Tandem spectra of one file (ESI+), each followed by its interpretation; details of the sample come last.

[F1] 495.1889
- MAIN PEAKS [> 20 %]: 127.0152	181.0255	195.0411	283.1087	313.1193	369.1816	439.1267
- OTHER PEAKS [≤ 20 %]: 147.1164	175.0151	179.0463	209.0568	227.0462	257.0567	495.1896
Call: Precursor loses C4H8 to 439.1267. Tentative formulas, best first: C21H37O9P2+ 0.78. If right, neutral C21H36O9P2, [M+H]+. Assuming C21H37O9P2+: main product ions: 439.1267 C17H29O9P2+, 369.1816 C19H30O5P+, 313.1193 C15H22O5P+, 283.1087 C14H20O4P+, 257.0567 C11H14O5P+, 227.0462 C10H12O4P+, 209.0568 C7H14O5P+, 195.0411 C6H12O5P+, 181.0255 C5H10O5P+, 179.0463 C6H12O4P+, 175.0151 C6H8O4P+, 147.1164 C11H15+, 127.0152 C2H8O4P+. Observed at 9.1 min.

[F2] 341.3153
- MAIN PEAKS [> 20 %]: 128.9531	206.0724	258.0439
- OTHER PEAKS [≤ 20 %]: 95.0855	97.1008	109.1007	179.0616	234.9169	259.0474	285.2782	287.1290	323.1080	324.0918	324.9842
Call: By mass alone: 109.1007 C8H13+, 95.0855 C7H11+. Observed at 9.0 min.

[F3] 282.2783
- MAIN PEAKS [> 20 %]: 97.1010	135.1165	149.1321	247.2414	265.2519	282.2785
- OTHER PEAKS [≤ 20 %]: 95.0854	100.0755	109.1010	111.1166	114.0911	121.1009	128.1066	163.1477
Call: Tentatively the lipid FA 18:1 amide (C18H35NO, [M+H]+). (p = 0.53). Observed at 10.0 min.
Fragment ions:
  m/z 282.2785 precursor
  m/z 265.2519 C18H33O+ (NH3 lost)
  m/z 247.2414 C18H31+ (H2O + NH3 lost)
  m/z 149.1321 C11H17+
  m/z 135.1165 C10H15+
  m/z 128.1066 C7H14NO+
  m/z 121.1009 C9H13+
  m/z 114.0911 C6H12NO+
  m/z 111.1166 C8H15+
  m/z 109.1010 C8H13+
  m/z 100.0755 C5H10NO+
  m/z 97.1010 C7H13+
  m/z 95.0854 C7H11+

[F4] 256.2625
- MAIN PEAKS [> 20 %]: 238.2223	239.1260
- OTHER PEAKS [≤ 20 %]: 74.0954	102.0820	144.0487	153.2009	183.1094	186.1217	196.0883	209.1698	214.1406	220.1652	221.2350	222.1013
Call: Tentative composition C16H34NO+. This scan alone may not settle the call. Much of the strong signal is not assigned to this ion. Observed at 9.2 min.

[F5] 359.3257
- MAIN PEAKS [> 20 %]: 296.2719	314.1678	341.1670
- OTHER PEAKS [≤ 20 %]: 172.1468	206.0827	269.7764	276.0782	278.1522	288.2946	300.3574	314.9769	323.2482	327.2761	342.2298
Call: Tentative composition C20H43N2O3+. This scan alone may not settle the call. Much of the strong signal is not assigned to this ion. Observed at 9.3 min.

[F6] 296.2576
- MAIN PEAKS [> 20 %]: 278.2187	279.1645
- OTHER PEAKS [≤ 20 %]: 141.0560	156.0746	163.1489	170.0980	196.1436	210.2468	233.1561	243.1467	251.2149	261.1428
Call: The ion is C18H34NO2+. This scan alone may not settle the call. Much of the strong signal is not assigned to this ion. Observed at 9.9 min.

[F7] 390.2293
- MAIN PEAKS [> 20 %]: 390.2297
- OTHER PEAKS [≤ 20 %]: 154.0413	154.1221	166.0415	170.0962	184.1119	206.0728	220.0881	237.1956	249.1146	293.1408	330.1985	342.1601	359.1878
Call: Precursor loses CH5N to 359.1878. Tentative formulas, best first: C22H33ClN3O+ 0.22. Observed at 9.9 min.

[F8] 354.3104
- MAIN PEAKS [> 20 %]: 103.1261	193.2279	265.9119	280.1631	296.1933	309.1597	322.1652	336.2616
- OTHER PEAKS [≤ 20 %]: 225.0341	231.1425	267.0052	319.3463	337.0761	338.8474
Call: Likely siloxane background ion. This scan alone may not settle the call. (p = 0.93). Observed at 8.9 min.

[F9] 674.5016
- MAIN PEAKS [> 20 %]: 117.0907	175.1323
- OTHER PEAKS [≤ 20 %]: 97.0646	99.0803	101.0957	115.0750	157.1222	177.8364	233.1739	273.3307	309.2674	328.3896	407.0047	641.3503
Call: [M+NH4]+ of C33H68O12, probably PPG (11), CC(O)COC(C)COC(C)COC(C)COC(C)COC(C)COC(C)COC(C)COC(C)COC(C)COC(C)CO. Likely class: Organooxygen compounds. (p = 0.71). Observed at 9.2 min.
Fragment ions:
  m/z 233.1739 C12H25O4+
  m/z 175.1323 C9H19O3+
  m/z 117.0907 C6H13O2+
  m/z 115.0750 C6H11O2+
  m/z 99.0803 C6H11O+
Ranked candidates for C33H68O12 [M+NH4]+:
  PPG (11), CC(O)COC(C)COC(C)COC(C)COC(C)COC(C)COC(C)COC(C)COC(C)COC(C)COC(C)CO (71%)
  other (29%)

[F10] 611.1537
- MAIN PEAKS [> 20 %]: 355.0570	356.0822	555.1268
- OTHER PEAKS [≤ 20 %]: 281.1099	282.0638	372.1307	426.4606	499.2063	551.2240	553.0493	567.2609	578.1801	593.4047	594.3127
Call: Tentative formulas, best first: C22H31N2O18+ 0.10. Observed at 8.9 min.

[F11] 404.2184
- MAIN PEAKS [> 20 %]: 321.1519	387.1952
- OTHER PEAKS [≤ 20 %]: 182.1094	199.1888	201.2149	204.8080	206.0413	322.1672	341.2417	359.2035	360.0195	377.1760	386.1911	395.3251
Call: Tentative formulas, best first: C18H34N3O5S+ 0.51; C26H30NO3+ 0.18. If right, neutral C18H33N3O5S, [M+H]+. Assuming C18H34N3O5S+: main product ions: 387.1952 C18H31N2O5S+, 341.2417 C18H33N2O4+. Observed at 9.0 min.

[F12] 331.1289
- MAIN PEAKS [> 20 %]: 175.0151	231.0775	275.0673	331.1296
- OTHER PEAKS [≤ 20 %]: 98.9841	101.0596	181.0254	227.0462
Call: Tentative composition C15H24O6P+. (p = 0.50). Observed at 9.2 min.
Fragment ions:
  m/z 331.1296 precursor
  m/z 275.0673 C11H16O6P+ (C4H8 lost)
  m/z 231.0775 C10H16O4P+
  m/z 227.0462 C10H12O4P+
  m/z 175.0151 C6H8O4P+
  m/z 101.0596 C5H9O2+
Ranked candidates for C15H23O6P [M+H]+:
  CCCCOP(=O)(OCC1(CO)COC1)Oc1ccccc1 (in silico) (15%)
  other (85%)

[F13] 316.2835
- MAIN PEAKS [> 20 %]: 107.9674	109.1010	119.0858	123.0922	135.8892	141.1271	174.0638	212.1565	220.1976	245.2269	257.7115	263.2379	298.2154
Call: Tentative composition C18H38NO3+. Observed at 9.4 min.

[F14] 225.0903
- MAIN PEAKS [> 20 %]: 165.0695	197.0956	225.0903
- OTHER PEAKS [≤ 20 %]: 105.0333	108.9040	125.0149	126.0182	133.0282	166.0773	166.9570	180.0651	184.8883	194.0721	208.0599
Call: Tentatively methyl 2-hydroxy-2,2-diphenylacetate, COC(=O)C(O)(c1ccccc1)c1ccccc1 (C15H14O3, [M+H-H2O]+). (p = 0.67). Observed at 8.9 min.
Fragment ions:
  m/z 225.0903 precursor
  m/z 197.0956 C14H13O+ (CO lost)
  m/z 165.0695 C13H9+ (C2H4O2 lost)
  m/z 105.0333 C7H5O+
Ranked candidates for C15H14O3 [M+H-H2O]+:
  methyl 2-hydroxy-2,2-diphenylacetate, COC(=O)C(O)(c1ccccc1)c1ccccc1 (67%)
  other (33%)

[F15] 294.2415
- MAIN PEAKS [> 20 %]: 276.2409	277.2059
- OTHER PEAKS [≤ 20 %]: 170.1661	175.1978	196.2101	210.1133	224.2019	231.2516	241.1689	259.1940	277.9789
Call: The ion is C18H32NO2+. This scan alone may not settle the call. Observed at 9.8 min.

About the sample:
Organism: Mus musculus
Acquired on: LTQ Orbitrap Velos
Extract: MPLEx chloroform/methanol, lipid phase
Treatment: mock (PBS)
Strain: C57BL/6J
Time: 4 days
Method: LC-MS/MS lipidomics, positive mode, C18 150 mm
Material: brain cortex
Dataset: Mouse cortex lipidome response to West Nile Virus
Keywords: omics, lipidomics, WNV
